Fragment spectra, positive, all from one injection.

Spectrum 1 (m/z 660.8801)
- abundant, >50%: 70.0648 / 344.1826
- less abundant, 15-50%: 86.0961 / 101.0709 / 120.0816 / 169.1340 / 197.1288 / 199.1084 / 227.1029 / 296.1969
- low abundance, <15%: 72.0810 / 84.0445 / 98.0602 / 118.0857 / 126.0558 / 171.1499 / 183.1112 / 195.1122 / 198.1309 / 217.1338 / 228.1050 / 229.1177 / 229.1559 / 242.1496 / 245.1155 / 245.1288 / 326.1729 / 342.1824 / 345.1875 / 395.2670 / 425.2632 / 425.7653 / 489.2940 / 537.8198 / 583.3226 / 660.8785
By mass alone: 169.1340 C9H17N2O+, 101.0709 C4H9N2O+, 86.0961 C5H12N+, 84.0445 C4H6NO+, 72.0810 C4H10N+, 70.0648 C4H8N+. Commonly read as 86.0961 (leucine or isoleucine immonium), 70.0648 (proline immonium), though other structures fit. Retention 640 s.

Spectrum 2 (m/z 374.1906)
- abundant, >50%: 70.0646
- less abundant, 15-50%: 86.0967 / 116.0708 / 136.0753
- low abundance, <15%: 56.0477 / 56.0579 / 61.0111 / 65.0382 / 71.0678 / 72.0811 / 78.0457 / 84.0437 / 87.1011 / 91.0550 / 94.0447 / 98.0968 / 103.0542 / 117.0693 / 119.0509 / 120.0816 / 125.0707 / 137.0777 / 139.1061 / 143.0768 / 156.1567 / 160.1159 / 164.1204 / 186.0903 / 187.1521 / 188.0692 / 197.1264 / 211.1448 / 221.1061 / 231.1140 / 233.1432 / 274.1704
By mass alone: 116.0708 C5H10NO2+, 91.0550 C7H7+, 86.0967 C5H12N+, 70.0646 C4H8N+. Commonly read as 86.0967 (leucine or isoleucine immonium), 70.0646 (proline immonium), though other structures fit. Retention 641 s.

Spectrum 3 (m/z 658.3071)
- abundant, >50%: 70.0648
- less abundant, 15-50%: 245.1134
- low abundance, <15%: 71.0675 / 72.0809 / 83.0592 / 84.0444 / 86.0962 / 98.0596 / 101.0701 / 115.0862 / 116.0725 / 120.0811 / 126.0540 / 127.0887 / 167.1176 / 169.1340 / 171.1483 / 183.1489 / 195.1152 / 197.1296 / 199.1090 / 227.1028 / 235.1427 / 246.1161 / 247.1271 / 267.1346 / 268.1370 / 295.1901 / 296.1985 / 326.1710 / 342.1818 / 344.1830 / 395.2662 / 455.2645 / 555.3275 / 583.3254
By mass alone: 169.1340 C9H17N2O+, 86.0962 C5H12N+, 84.0444 C4H6NO+, 72.0809 C4H10N+, 70.0648 C4H8N+. Commonly read as 70.0648 (proline immonium), though other structures fit. Retention 643 s.

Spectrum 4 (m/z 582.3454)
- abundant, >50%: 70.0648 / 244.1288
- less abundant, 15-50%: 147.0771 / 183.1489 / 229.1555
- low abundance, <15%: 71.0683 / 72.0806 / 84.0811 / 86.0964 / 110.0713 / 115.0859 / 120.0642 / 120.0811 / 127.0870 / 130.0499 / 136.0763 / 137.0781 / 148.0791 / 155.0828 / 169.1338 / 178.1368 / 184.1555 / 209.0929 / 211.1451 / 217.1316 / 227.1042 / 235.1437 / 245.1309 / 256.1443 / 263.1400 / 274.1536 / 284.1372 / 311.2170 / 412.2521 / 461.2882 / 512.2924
By mass alone: 169.1338 C9H17N2O+, 147.0771 C5H11N2O3+, 136.0763 C8H10NO+, 130.0499 C5H8NO3+, 127.0870 C6H11N2O+, 120.0811 C8H10N+, 86.0964 C5H12N+, 72.0806 C4H10N+, 70.0648 C4H8N+. Commonly read as 70.0648 (proline immonium), though other structures fit. Retention 640 s.

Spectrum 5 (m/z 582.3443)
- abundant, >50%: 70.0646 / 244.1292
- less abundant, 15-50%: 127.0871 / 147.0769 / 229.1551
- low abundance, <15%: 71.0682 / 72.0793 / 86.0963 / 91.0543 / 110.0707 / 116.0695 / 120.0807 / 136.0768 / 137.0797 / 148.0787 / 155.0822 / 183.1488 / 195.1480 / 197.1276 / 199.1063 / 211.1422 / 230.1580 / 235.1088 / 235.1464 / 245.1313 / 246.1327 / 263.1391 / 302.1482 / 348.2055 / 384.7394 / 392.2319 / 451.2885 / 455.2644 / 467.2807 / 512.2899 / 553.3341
By mass alone: 155.0822 C7H11N2O2+, 147.0769 C5H11N2O3+, 127.0871 C6H11N2O+, 86.0963 C5H12N+, 70.0646 C4H8N+. Commonly read as 70.0646 (proline immonium), though other structures fit. Retention 640 s.

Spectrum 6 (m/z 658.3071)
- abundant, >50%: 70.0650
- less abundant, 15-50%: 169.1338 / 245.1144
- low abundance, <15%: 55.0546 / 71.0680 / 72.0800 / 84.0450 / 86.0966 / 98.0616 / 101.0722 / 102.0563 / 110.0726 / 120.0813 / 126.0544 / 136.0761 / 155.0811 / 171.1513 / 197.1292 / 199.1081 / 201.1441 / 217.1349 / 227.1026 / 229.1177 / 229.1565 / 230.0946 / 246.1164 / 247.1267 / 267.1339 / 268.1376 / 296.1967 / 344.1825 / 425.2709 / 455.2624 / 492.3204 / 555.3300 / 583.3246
By mass alone: 169.1338 C9H17N2O+, 120.0813 C8H10N+, 86.0966 C5H12N+, 84.0450 C4H6NO+, 70.0650 C4H8N+. Commonly read as 70.0650 (proline immonium), though other structures fit. Retention 644 s.

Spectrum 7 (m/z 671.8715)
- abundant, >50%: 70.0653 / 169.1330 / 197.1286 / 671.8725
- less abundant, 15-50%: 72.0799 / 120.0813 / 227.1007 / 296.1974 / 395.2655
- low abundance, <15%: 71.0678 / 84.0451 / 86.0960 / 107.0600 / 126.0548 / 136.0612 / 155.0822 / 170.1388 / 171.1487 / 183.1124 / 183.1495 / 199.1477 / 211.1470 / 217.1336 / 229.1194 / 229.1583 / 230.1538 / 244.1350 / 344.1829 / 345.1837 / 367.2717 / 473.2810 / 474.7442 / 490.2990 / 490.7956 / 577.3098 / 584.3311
By mass alone: 155.0822 C7H11N2O2+, 120.0813 C8H10N+, 107.0600 C6H7N2+, 86.0960 C5H12N+, 84.0451 C4H6NO+, 70.0653 C4H8N+. Commonly read as 120.0813 (phenylalanine immonium), 70.0653 (proline immonium), though other structures fit. Retention 642 s.

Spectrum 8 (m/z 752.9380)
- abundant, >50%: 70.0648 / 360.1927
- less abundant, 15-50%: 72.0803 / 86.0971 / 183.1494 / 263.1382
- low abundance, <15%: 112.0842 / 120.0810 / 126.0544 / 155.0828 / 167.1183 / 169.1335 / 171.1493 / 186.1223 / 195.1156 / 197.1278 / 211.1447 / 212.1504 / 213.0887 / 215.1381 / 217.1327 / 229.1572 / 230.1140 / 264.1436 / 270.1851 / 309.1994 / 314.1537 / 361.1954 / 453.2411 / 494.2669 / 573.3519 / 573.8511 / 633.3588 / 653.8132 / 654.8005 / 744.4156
By mass alone: 171.1493 C9H19N2O+, 169.1335 C9H17N2O+, 167.1183 C9H15N2O+, 120.0810 C8H10N+, 86.0971 C5H12N+, 72.0803 C4H10N+, 70.0648 C4H8N+. Commonly read as 86.0971 (leucine or isoleucine immonium), 70.0648 (proline immonium), though other structures fit. Retention 643 s.

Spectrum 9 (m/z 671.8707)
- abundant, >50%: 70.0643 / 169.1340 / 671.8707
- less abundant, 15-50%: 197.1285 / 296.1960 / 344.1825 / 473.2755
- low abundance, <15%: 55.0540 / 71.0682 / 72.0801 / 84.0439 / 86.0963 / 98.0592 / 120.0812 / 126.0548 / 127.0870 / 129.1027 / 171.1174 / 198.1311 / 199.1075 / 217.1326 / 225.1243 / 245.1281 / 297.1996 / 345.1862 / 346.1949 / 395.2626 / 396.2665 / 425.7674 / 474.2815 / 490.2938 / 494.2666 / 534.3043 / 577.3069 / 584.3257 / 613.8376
By mass alone: 171.1174 C13H15+, 169.1340 C9H17N2O+, 129.1027 C6H13N2O+, 127.0870 C6H11N2O+, 120.0812 C8H10N+, 86.0963 C5H12N+, 84.0439 C4H6NO+, 55.0540 C4H7+. Retention 641 s.

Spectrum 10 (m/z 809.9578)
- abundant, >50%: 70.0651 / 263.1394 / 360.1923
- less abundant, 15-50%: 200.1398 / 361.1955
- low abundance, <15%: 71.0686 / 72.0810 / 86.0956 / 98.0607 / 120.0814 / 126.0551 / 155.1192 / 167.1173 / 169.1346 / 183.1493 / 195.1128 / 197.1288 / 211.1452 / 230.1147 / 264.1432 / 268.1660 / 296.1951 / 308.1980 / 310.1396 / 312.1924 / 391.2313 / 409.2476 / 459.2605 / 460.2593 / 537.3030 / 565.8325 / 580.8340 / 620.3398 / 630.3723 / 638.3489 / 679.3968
By mass alone: 126.0551 C6H8NO2+, 98.0607 C5H8NO+, 72.0810 C4H10N+, 70.0651 C4H8N+. Commonly read as 70.0651 (proline immonium), though other structures fit. Retention 643 s.

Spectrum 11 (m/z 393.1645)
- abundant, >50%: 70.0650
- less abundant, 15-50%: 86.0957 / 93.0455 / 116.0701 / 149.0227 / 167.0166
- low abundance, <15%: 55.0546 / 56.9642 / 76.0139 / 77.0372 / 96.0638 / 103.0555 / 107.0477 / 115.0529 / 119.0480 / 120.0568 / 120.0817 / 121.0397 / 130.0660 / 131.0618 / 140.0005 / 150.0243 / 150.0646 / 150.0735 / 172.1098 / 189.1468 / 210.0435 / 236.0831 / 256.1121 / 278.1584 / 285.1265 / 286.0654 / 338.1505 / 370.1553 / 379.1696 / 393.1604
By mass alone: 93.0455 C5H5N2+, 70.0650 C4H8N+, 55.0546 C4H7+. Commonly read as 70.0650 (proline immonium), though other structures fit. Retention 641 s.

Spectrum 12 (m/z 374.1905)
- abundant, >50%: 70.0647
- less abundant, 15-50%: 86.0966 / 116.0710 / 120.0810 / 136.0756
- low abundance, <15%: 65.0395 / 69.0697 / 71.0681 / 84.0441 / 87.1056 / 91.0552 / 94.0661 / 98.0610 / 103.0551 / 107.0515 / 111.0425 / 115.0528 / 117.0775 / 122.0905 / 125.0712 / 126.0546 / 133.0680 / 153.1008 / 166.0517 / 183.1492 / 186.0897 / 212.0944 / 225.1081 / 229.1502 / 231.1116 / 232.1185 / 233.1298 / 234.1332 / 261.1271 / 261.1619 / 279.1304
By mass alone: 136.0756 C8H10NO+, 120.0810 C8H10N+, 116.0710 C5H10NO2+, 86.0966 C5H12N+, 84.0441 C4H6NO+, 70.0647 C4H8N+. Commonly read as 136.0756 (tyrosine immonium), 120.0810 (phenylalanine immonium), 86.0966 (leucine or isoleucine immonium), though other structures fit. Retention 640 s.

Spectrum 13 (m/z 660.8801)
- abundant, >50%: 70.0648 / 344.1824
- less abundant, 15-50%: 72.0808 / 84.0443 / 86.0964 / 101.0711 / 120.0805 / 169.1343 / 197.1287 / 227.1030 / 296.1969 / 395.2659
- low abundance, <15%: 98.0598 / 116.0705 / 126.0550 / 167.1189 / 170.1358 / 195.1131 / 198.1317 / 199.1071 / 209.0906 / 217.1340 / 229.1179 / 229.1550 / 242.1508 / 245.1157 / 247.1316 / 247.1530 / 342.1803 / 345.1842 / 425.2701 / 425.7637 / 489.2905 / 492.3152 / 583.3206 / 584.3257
By mass alone: 169.1343 C9H17N2O+, 126.0550 C6H8NO2+, 120.0805 C8H10N+, 116.0705 C5H10NO2+, 101.0711 C4H9N2O+, 98.0598 C5H8NO+, 86.0964 C5H12N+, 84.0443 C4H6NO+, 72.0808 C4H10N+, 70.0648 C4H8N+. Commonly read as 120.0805 (phenylalanine immonium), 86.0964 (leucine or isoleucine immonium), 84.0443 (glutamate or glutamine fragment), though other structures fit. Retention 640 s.

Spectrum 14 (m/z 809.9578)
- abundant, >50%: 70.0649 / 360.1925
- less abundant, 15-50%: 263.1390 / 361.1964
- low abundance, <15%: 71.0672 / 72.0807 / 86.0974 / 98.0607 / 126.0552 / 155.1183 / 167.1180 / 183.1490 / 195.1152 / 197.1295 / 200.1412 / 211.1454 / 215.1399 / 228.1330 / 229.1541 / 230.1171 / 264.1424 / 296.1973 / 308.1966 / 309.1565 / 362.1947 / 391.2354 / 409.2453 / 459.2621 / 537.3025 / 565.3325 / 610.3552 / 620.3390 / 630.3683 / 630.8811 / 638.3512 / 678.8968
By mass alone: 155.1183 C8H15N2O+, 72.0807 C4H10N+, 70.0649 C4H8N+. Commonly read as 70.0649 (proline immonium), though other structures fit. Retention 642 s.

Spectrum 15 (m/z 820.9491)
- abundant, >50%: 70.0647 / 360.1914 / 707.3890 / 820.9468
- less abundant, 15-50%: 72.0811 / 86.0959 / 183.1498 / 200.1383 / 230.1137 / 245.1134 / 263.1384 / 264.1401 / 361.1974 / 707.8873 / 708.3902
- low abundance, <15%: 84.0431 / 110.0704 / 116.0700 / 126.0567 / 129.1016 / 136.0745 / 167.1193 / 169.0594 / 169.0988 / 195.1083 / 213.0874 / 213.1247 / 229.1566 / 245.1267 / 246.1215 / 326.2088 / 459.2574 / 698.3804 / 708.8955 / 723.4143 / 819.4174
By mass alone: 72.0811 C4H10N+, 70.0647 C4H8N+. Commonly read as 70.0647 (proline immonium), though other structures fit. Retention 643 s.

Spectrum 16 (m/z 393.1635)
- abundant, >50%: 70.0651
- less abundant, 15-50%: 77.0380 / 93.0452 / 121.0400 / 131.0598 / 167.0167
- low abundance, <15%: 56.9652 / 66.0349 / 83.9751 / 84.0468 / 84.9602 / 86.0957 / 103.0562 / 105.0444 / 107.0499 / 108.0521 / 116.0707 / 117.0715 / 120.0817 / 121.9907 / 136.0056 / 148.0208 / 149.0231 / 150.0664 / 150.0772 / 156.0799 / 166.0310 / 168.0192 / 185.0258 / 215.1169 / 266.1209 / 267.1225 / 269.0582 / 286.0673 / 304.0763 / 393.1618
By mass alone: 116.0707 C5H10NO2+, 107.0499 C7H7O+, 105.0444 C6H5N2+, 93.0452 C5H5N2+, 70.0651 C4H8N+. Commonly read as 70.0651 (proline immonium), though other structures fit. Retention 641 s.

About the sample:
Organism: Pseudomonas aeruginosa
Acquired on: timsTOF Pro
Preparation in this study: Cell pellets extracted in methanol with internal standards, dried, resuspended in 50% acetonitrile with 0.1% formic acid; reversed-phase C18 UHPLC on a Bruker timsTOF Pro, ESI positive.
Sample: extract: methanol; material: bacterial cell pellet; medium: LB medium; time: grown to OD600 about 2; method: reversed-phase C18 LC-MS, ESI positive, timsTOF Pro; strain: isolate CH4528
Study: Pseudomonas aeruginosa clinical isolates
